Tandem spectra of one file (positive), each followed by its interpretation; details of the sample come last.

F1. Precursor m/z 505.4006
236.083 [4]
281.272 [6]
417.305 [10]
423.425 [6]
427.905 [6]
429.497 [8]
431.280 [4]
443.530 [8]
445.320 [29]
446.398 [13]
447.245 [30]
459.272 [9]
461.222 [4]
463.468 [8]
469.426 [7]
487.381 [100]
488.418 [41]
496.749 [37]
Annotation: Best ion formula, uncertain: C30H53N2O4+. A better scan would help confirm this. Much of the strong signal is not assigned to this ion. Retention 4888 s.

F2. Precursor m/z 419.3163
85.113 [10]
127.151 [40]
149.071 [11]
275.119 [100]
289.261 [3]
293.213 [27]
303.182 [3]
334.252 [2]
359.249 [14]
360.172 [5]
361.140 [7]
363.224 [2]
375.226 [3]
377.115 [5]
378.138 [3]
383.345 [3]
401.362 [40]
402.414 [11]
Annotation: Composition C26H43O4+; not identified further. A better scan would help confirm this. Much of the strong signal is not assigned to this ion. Retention 4895 s.

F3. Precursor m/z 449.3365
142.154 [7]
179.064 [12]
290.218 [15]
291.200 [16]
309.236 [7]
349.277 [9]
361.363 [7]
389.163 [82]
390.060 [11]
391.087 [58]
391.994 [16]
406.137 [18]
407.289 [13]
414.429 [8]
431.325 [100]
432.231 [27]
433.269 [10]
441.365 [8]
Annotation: Best ion formula, uncertain: C26H45N2O4+. Retention 4896 s.

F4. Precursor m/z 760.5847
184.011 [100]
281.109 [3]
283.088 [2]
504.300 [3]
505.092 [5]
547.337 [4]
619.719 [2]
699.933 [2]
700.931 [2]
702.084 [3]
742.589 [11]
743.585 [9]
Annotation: Best ion formula, uncertain: C42H83NO8P+. A better scan would help confirm this. Much of the strong signal is not assigned to this ion. Retention 4902 s.

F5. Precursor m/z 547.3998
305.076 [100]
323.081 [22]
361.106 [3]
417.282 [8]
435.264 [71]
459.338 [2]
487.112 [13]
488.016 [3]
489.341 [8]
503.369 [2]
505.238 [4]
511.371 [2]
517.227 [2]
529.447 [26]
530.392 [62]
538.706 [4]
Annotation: Composition C33H55O6+; not identified further. A better scan would help confirm this. Much of the strong signal is not assigned to this ion. Retention 4904 s.

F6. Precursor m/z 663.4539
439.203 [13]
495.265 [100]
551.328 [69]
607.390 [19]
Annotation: Likely Tris(2,4-di-tert-butylphenyl)phosphate, CC(C)(C)c1ccc(OP(=O)(Oc2ccc(C(C)(C)C)cc2C(C)(C)C)Oc2ccc(C(C)(C)C)cc2C(C)(C)C)c(C(C)(C)C)c1 (C42H63O4P, [M+H]+). Likely class: Organic phosphoric acids and derivatives. Retention 4916 s.
Annotated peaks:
439.203 = C26H32O4P+
495.265 = C30H40O4P+
551.328 = C34H48O4P+
607.390 = C38H56O4P+
Structure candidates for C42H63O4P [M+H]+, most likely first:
Tris(2,4-di-tert-butylphenyl)phosphate, CC(C)(C)c1ccc(OP(=O)(Oc2ccc(C(C)(C)C)cc2C(C)(C)C)Oc2ccc(C(C)(C)C)cc2C(C)(C)C)c(C(C)(C)C)c1: 80%
tris(3,5-ditert-butylphenyl) phosphate, CC(C)(C)c1cc(OP(=O)(Oc2cc(C(C)(C)C)cc(C(C)(C)C)c2)Oc2cc(C(C)(C)C)cc(C(C)(C)C)c2)cc(C(C)(C)C)c1: 4%
something else: 16%

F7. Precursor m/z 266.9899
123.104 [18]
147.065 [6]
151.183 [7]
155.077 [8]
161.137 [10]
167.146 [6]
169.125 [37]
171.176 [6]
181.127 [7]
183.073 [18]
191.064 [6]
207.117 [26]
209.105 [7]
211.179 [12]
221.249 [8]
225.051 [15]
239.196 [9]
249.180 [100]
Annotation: Likely inorganic or metal-containing ion. A better scan would help confirm this. Retention 4918 s.

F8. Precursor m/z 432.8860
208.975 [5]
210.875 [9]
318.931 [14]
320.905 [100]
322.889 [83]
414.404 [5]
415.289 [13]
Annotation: Likely inorganic or metal-containing ion. Retention 4927 s.

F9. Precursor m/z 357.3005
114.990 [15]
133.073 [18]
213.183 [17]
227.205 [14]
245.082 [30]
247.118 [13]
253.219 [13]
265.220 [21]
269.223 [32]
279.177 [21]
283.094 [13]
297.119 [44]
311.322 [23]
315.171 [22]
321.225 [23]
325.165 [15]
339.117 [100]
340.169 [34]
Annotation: Best ion formula, uncertain: C21H41O4+. A better scan would help confirm this. Retention 4928 s.

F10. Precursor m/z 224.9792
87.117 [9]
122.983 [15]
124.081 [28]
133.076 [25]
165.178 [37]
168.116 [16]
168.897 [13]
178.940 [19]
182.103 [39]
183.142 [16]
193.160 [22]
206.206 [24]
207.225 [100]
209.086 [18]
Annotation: No annotation. Retention 4930 s.

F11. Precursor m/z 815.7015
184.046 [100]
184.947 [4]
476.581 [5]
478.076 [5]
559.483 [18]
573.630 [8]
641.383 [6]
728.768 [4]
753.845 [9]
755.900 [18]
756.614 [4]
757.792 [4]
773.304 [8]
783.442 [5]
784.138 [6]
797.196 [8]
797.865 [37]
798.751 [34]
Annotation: Best ion formula, uncertain: C47H96N2O6P+. A better scan would help confirm this. Retention 4935 s.

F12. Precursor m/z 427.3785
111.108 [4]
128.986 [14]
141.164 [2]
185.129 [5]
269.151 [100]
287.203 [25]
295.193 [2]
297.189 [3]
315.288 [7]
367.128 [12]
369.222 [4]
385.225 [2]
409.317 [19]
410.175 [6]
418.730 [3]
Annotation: Best ion formula, uncertain: C26H51O4+. Much of the strong signal is not assigned to this ion. Retention 4939 s.

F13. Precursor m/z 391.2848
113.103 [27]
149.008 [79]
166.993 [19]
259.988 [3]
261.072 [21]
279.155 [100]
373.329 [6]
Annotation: Best ion formula, uncertain: C24H39O4+. A better scan would help confirm this. Much of the strong signal is not assigned to this ion. Retention 4941 s.

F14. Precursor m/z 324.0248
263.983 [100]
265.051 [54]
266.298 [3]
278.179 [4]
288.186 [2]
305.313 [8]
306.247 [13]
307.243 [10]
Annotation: Likely inorganic or metal-containing ion. A better scan would help confirm this. Retention 4944 s.

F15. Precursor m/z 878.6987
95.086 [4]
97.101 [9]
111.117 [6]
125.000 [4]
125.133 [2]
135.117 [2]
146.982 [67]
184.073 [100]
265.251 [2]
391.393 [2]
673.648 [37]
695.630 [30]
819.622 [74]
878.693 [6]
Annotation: Precursor loses C3H9N to 819.622. Small ions: 111.117 C8H15+, 97.101 C7H13+. Retention 4944 s.

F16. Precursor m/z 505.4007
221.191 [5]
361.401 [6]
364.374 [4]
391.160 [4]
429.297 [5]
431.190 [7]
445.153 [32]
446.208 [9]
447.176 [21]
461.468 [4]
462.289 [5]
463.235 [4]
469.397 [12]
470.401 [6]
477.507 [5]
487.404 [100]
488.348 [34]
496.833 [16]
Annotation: Best ion formula, uncertain: C30H53N2O4+. A better scan would help confirm this. Much of the strong signal is not assigned to this ion. Retention 4950 s.

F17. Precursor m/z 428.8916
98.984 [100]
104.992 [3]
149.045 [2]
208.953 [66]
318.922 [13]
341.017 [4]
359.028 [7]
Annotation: [M+H]+ of C9H15Cl6O4P; probably Tris(1,3-dichloro-2-propyl) phosphate, O=P(OC(CCl)CCl)(OC(CCl)CCl)OC(CCl)CCl or a near isomer. Retention 4953 s.
Annotated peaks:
208.953 = C3H8Cl2O4P+
Structure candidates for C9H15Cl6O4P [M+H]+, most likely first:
Tris(1,3-dichloro-2-propyl) phosphate, O=P(OC(CCl)CCl)(OC(CCl)CCl)OC(CCl)CCl: 40%
something else: 60%

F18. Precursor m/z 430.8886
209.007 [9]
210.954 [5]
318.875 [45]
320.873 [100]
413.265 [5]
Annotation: Likely inorganic or metal-containing ion. Retention 4958 s.

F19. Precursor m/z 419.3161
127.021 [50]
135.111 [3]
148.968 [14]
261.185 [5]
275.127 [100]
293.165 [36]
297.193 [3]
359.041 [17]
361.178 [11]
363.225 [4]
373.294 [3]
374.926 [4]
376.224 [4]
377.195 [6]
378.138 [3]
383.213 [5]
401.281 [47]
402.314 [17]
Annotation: Composition C26H43O4+; not identified further. A better scan would help confirm this. Much of the strong signal is not assigned to this ion. Retention 4960 s.

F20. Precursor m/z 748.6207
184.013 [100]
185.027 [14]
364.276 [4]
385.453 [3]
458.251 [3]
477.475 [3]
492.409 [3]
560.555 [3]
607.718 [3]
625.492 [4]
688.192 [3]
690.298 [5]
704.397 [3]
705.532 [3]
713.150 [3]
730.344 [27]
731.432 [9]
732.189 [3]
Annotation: Best ion formula, uncertain: C42H87NO7P+. Likely class: Glycerophospholipids. Retention 4961 s.

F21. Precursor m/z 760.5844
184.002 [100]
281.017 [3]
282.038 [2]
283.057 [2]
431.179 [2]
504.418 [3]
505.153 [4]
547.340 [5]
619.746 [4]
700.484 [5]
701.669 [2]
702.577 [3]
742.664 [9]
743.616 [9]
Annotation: Composition C42H83NO8P+; not identified further. Retention 4967 s.

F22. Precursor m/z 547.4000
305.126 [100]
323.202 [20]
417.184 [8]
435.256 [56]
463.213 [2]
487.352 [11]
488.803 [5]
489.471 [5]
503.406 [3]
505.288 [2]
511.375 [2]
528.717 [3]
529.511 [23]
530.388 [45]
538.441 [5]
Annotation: Composition C33H55O6+; not identified further. A better scan would help confirm this. Much of the strong signal is not assigned to this ion. Retention 4968 s.

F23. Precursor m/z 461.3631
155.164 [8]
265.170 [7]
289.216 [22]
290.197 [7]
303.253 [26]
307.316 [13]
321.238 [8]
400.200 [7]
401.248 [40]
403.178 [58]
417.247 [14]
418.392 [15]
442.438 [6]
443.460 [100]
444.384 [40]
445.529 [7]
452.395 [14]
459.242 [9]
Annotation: Best ion formula, uncertain: C29H49O4+. A better scan would help confirm this. Much of the strong signal is not assigned to this ion. Retention 4977 s.

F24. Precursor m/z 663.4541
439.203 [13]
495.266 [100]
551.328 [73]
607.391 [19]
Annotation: Likely Tris(2,4-di-tert-butylphenyl)phosphate, CC(C)(C)c1ccc(OP(=O)(Oc2ccc(C(C)(C)C)cc2C(C)(C)C)Oc2ccc(C(C)(C)C)cc2C(C)(C)C)c(C(C)(C)C)c1 (C42H63O4P, [M+H]+). Retention 4980 s.
Annotated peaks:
439.203 = C26H32O4P+
495.266 = C30H40O4P+
551.328 = C34H48O4P+
607.391 = C38H56O4P+
Structure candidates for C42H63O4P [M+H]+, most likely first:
Tris(2,4-di-tert-butylphenyl)phosphate, CC(C)(C)c1ccc(OP(=O)(Oc2ccc(C(C)(C)C)cc2C(C)(C)C)Oc2ccc(C(C)(C)C)cc2C(C)(C)C)c(C(C)(C)C)c1: 80%
tris(3,5-ditert-butylphenyl) phosphate, CC(C)(C)c1cc(OP(=O)(Oc2cc(C(C)(C)C)cc(C(C)(C)C)c2)Oc2cc(C(C)(C)C)cc(C(C)(C)C)c2)cc(C(C)(C)C)c1: 4%
something else: 16%

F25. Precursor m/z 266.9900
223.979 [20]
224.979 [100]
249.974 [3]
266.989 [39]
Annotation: Likely inorganic or metal-containing ion. Retention 4982 s.

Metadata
Sample origin: Homo sapiens
Acquired on: LTQ Orbitrap Velos
Method: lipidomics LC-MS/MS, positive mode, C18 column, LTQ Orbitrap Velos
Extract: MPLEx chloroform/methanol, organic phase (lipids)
Treatment: mock infection
Strain: Calu-3
Time: 12 h
Material: cultured lung cells, lipid extract
Data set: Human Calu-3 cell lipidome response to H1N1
